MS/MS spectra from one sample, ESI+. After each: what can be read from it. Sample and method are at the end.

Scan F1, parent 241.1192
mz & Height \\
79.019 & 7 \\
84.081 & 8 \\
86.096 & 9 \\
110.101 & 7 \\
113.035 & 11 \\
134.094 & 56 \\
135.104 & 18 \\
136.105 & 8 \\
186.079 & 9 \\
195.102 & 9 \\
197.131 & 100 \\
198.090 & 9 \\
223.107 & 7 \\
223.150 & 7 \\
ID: Best ion formula, uncertain: C11H17N2O4+. This scan alone may not settle the call. It comes off at 1.9 min.

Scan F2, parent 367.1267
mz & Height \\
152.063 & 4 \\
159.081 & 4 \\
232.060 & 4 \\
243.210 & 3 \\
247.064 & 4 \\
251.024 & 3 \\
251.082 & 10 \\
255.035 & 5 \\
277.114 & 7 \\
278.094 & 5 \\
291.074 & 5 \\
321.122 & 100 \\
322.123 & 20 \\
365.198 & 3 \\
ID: C18H18F3N2O3+; most likely C18H17F3N2O3 as [M+H]+. No structure assigned. This scan alone may not settle the call. Estimated probability 0.80. It comes off at 2.0 min.
Candidates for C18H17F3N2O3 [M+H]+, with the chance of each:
  Ridogrel, O=C(O)CCCCON=C(c1cccnc1)c1cccc(C(F)(F)F)c1 (25%)
  something else (75%)
Fragment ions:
  321.122 C17H16F3N2O+ (loss of CH2O2)
  291.074 C15H10F3N2O+ (loss of C3H8O2)
  277.114 C18H14FN2+ (loss of H4F2O3)

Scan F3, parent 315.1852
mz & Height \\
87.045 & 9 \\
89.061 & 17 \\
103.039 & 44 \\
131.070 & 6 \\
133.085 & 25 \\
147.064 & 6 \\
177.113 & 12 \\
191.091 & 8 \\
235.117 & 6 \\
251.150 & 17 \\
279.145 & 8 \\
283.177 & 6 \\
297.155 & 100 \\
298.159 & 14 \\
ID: Likely magnesium adduct ion: MgC15H31O3S+. Estimated probability 0.50. It comes off at 2.0 min.

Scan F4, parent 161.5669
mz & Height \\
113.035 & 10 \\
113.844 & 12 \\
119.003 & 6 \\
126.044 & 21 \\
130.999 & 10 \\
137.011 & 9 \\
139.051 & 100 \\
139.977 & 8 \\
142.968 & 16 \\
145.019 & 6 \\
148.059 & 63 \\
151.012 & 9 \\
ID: No formula scored well. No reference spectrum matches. It comes off at 2.0 min.

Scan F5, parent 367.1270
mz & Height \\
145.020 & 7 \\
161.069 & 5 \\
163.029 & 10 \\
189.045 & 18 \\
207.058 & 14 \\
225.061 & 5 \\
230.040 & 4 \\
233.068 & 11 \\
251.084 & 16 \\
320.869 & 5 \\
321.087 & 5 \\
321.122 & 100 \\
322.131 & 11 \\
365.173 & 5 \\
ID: C18H18F3N2O3+; most likely C18H17F3N2O3 as [M+H]+. No structure assigned. This scan alone may not settle the call. Estimated probability 0.79. It comes off at 2.0 min.
Candidates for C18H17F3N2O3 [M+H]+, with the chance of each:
  Ridogrel, O=C(O)CCCCON=C(c1cccnc1)c1cccc(C(F)(F)F)c1 (25%)
  something else (75%)
Fragment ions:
  321.122 C17H16F3N2O+ (loss of CH2O2)
  251.084 C12H12FN2O3+
  207.058 C7H9F2N2O3+

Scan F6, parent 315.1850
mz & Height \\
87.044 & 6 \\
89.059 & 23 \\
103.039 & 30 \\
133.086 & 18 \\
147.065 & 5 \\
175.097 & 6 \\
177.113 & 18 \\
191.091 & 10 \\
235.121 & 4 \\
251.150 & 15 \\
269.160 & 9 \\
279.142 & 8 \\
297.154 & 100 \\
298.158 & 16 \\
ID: Likely magnesium adduct ion: MgC15H31O3S+. Estimated probability 0.50. It comes off at 2.1 min.

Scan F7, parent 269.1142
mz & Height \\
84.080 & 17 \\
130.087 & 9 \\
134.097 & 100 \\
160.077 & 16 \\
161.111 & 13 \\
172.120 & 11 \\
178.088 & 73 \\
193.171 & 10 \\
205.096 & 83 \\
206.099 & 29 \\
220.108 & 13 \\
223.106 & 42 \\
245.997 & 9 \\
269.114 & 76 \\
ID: Best ion formula, uncertain: C12H17N2O5+. This scan alone may not settle the call. It comes off at 2.1 min.

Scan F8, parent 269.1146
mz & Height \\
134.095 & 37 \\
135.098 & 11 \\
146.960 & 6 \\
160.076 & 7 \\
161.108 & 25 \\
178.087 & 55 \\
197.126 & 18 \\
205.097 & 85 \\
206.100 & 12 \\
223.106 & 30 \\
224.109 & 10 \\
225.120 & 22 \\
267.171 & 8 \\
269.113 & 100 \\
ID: By mass alone: 161.108 C10H13N2+. No formula scored well. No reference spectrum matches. It comes off at 2.1 min.

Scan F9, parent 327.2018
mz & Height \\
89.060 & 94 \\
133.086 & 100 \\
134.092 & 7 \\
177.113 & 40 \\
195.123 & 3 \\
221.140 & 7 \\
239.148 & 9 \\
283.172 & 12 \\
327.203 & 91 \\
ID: [M+H]+ of C14H30O8: heptaethylene glycol, OCCOCCOCCOCCOCCOCCOCCO. Likely class: Organooxygen compounds. This scan alone may not settle the call. Estimated probability 0.92. It comes off at 2.2 min.
Candidates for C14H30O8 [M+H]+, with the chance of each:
  heptaethylene glycol, OCCOCCOCCOCCOCCOCCOCCO (92%)
  something else (8%)
Fragment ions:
  327.203 precursor
  177.113 C8H17O4+ from *CCOCCOCCOCCO
  133.086 C6H13O3+ from *CCOCCOCCO
  89.060 C4H9O2+ from *CCOCCO

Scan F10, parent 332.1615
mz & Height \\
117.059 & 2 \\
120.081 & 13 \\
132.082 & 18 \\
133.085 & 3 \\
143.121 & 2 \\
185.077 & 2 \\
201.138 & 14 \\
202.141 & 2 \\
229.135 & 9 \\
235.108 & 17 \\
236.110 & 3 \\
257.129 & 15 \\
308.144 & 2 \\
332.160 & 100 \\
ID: Losses from the precursor: C2H5NO2 to 257.129. By mass alone: 120.081 C8H10N+. Often a marker: 120.081 (phenylalanine immonium); isomers are possible. No formula scored well. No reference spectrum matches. It comes off at 2.4 min.

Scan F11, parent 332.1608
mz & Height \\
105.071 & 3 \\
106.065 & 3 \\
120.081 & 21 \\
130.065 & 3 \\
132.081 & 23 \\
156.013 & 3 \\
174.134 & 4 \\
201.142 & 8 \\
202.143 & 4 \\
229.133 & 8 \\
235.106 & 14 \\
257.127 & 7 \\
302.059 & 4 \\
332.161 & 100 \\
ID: Best ion formula, uncertain: C17H22N3O4+. It comes off at 2.4 min.

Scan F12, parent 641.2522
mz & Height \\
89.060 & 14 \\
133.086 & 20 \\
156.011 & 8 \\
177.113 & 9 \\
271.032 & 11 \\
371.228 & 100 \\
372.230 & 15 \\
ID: By mass alone: 133.086 C6H13O3+, 89.060 C4H9O2+. Often a marker: 133.086 (polyethylene glycol unit); isomers are possible. No formula scored well. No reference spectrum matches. It comes off at 2.4 min.

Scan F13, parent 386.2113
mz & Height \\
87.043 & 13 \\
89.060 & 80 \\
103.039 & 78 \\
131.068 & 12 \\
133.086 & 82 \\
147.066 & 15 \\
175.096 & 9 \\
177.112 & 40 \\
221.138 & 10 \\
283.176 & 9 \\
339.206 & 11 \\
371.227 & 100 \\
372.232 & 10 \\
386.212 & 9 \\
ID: Likely magnesium adduct ion: MgC13H34N2O9+. Estimated probability 0.74. It comes off at 2.5 min.

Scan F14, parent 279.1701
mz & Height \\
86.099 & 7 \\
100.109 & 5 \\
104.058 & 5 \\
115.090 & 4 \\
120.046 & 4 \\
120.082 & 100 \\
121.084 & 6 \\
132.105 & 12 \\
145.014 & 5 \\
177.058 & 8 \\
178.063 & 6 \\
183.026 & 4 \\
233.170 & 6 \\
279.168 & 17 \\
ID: C15H23N2O3+; most likely C15H22N2O3 as [M+H]+. No structure assigned. This scan alone may not settle the call. Estimated probability 0.85. It comes off at 2.5 min.
Fragment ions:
  279.168 precursor
  120.082 C8H10N+

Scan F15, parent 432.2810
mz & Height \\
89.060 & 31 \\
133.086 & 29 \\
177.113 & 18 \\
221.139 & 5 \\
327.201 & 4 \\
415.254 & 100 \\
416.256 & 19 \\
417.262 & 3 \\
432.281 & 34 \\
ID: Likely Nonaethylene glycol, OCCOCCOCCOCCOCCOCCOCCOCCOCCO (C18H38O10, [M+NH4]+). Likely class: Organooxygen compounds. Estimated probability 0.87. It comes off at 2.5 min.
Candidates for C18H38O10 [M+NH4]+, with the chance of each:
  Nonaethylene glycol, OCCOCCOCCOCCOCCOCCOCCOCCOCCO (87%)
  something else (13%)
Fragment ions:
  432.281 precursor
  415.254 C18H39O10+ (loss of NH3)
  221.139 C10H21O5+ from *CCOCCOCCOCCOCCO
  177.113 C8H17O4+ from *CCOCCOCCOCCO
  133.086 C6H13O3+ from *CCOCCOCCO
  89.060 C4H9O2+ from *CCOCCO

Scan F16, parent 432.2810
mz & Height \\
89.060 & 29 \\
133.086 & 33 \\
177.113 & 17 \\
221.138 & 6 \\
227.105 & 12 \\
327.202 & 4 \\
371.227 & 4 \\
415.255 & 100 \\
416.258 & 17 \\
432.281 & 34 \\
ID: Likely Nonaethylene glycol, OCCOCCOCCOCCOCCOCCOCCOCCOCCO (C18H38O10, [M+NH4]+). Likely class: Organooxygen compounds. Estimated probability 0.87. It comes off at 2.5 min.
Candidates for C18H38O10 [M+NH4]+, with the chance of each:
  Nonaethylene glycol, OCCOCCOCCOCCOCCOCCOCCOCCOCCO (87%)
  something else (13%)
Fragment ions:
  432.281 precursor
  415.255 C18H39O10+ (loss of NH3)
  221.138 C10H21O5+ from *CCOCCOCCOCCOCCO
  177.113 C8H17O4+ from *CCOCCOCCOCCO
  133.086 C6H13O3+ from *CCOCCOCCO
  89.060 C4H9O2+ from *CCOCCO

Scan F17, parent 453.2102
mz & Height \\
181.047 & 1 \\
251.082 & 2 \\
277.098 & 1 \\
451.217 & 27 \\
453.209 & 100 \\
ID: Ion formula C18H38KO10+; adduct and structure open. This ion alone may not settle the call. It comes off at 2.5 min.

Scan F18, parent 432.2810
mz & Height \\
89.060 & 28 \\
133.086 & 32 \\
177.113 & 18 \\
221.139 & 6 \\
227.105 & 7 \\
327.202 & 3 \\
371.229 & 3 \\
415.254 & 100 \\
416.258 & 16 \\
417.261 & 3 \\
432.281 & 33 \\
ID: Likely Nonaethylene glycol, OCCOCCOCCOCCOCCOCCOCCOCCOCCO (C18H38O10, [M+NH4]+). Likely class: Organooxygen compounds. Estimated probability 0.87. It comes off at 2.5 min.
Candidates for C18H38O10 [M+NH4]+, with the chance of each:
  Nonaethylene glycol, OCCOCCOCCOCCOCCOCCOCCOCCOCCO (87%)
  something else (13%)
Fragment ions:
  432.281 precursor
  415.254 C18H39O10+ (loss of NH3)
  221.139 C10H21O5+ from *CCOCCOCCOCCOCCO
  177.113 C8H17O4+ from *CCOCCOCCOCCO
  133.086 C6H13O3+ from *CCOCCOCCO
  89.060 C4H9O2+ from *CCOCCO

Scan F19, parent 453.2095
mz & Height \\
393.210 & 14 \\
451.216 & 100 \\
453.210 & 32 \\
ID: Best ion formula, uncertain: C18H38KO10+. This ion alone may not settle the call. Some main peaks are unassigned, so the spectrum may be mixed. It comes off at 2.6 min.

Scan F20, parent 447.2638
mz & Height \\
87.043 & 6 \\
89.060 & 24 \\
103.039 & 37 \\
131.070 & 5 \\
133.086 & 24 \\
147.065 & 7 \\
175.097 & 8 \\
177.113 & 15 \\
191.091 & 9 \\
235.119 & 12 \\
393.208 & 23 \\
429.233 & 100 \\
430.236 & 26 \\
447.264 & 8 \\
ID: By mass alone: 133.086 C6H13O3+, 103.039 C4H7O3+, 89.060 C4H9O2+. Often a marker: 133.086 (polyethylene glycol unit), 89.060 (polyethylene glycol unit); isomers are possible. No formula scored well. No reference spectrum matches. It comes off at 2.6 min.

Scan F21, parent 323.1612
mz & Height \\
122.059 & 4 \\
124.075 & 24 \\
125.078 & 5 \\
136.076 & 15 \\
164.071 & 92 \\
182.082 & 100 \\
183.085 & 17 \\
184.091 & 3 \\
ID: Best ion formula, uncertain: C16H23N2O5+. Estimated probability 0.51. It comes off at 2.7 min.
Fragment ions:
  182.082 C9H12NO3+
  164.071 C9H10NO2+
  136.076 C8H10NO+
  124.075 C7H10NO+

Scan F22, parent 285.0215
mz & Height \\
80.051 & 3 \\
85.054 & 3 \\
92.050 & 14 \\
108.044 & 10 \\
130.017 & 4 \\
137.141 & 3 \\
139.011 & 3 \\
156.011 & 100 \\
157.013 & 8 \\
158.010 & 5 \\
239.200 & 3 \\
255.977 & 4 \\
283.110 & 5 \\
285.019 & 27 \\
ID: [M+H]+ of C10H9ClN4O2S; best candidate, uncertain: Sulfachloropyridazine, Nc1ccc(S(=O)(=O)Nc2ccc(Cl)nn2)cc1. Likely class: Benzene and substituted derivatives. This scan alone may not settle the call. Estimated probability 0.54. It comes off at 2.7 min.
Candidates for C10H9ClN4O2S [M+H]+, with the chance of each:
  Sulfachloropyridazine, Nc1ccc(S(=O)(=O)Nc2ccc(Cl)nn2)cc1 (54%)
  Sulfaclozine, Nc1ccc(S(=O)(=O)Nc2cncc(Cl)n2)cc1 (32%)
  sulfachlorpyrazine, Nc1ccc(S(=O)(=O)Nc2cnc(Cl)cn2)cc1 (3%)
  something else (11%)
Fragment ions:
  285.019 precursor
  130.017 C4H5ClN3+
  108.044 C6H6NO+
  92.050 C6H6N+

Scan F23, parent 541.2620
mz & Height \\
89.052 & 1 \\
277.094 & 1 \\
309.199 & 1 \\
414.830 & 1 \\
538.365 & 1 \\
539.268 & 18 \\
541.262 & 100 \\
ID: Best ion formula, uncertain: C22H46KO12+. This ion alone may not settle the call. It comes off at 2.7 min.

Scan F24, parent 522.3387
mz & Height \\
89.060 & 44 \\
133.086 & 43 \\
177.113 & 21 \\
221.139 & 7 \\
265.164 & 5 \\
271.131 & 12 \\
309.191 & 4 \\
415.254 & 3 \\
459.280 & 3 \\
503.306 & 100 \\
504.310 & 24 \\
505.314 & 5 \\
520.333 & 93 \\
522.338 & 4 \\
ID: By mass alone: 133.086 C6H13O3+, 89.060 C4H9O2+. Often a marker: 133.086 (polyethylene glycol unit), 89.060 (polyethylene glycol unit); isomers are possible. No formula scored well. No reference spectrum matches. It comes off at 2.7 min.

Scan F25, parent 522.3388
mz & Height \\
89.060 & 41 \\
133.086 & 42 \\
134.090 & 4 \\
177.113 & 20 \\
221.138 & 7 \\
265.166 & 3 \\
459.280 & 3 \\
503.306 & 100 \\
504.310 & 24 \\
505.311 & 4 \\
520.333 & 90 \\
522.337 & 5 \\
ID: By mass alone: 133.086 C6H13O3+, 89.060 C4H9O2+. Often a marker: 133.086 (polyethylene glycol unit), 89.060 (polyethylene glycol unit); isomers are possible. No formula scored well. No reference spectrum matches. It comes off at 2.8 min.

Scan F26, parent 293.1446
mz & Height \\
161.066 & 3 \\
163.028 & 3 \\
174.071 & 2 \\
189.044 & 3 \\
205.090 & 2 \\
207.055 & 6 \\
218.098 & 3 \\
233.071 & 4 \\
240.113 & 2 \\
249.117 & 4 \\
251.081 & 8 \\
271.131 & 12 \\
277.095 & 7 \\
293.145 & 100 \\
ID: Likely calcium adduct ion: CaC15H25O3+. Estimated probability 0.55. It comes off at 2.8 min.

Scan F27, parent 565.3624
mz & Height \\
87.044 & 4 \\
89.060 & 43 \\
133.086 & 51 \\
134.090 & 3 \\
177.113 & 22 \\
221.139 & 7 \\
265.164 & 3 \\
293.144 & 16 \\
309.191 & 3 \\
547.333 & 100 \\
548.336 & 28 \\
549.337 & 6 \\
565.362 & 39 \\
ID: By mass alone: 133.086 C6H13O3+, 89.060 C4H9O2+. Often a marker: 133.086 (polyethylene glycol unit), 89.060 (polyethylene glycol unit); isomers are possible. No formula scored well. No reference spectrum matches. It comes off at 2.8 min.

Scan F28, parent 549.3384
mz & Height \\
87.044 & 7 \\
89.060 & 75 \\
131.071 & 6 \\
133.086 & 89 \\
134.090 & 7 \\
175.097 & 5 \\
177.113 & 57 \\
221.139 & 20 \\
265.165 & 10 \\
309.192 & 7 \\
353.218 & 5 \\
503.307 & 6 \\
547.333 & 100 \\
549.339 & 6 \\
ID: By mass alone: 133.086 C6H13O3+, 131.071 C6H11O3+, 89.060 C4H9O2+, 87.044 C4H7O2+. Often a marker: 133.086 (polyethylene glycol unit), 89.060 (polyethylene glycol unit); isomers are possible. No formula scored well. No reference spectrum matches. It comes off at 2.8 min.

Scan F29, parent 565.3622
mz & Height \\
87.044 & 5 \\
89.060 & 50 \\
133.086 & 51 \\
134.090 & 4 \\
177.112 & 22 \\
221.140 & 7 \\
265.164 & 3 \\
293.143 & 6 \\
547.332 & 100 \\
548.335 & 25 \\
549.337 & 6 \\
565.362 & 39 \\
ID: By mass alone: 133.086 C6H13O3+, 89.060 C4H9O2+, 87.044 C4H7O2+. Often a marker: 133.086 (polyethylene glycol unit), 89.060 (polyethylene glycol unit); isomers are possible. No formula scored well. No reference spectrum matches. It comes off at 2.8 min.

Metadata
Organism: Homo sapiens
Instrument: maXis impact HD
Study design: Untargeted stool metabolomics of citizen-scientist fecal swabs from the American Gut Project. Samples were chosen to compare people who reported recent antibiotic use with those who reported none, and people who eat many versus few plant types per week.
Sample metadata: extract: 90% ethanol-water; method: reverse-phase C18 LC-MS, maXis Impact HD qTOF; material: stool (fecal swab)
Data set: American Gut Phase 1 - Metabolomics
Keywords: human, stool, fecal, metabolome
Accession: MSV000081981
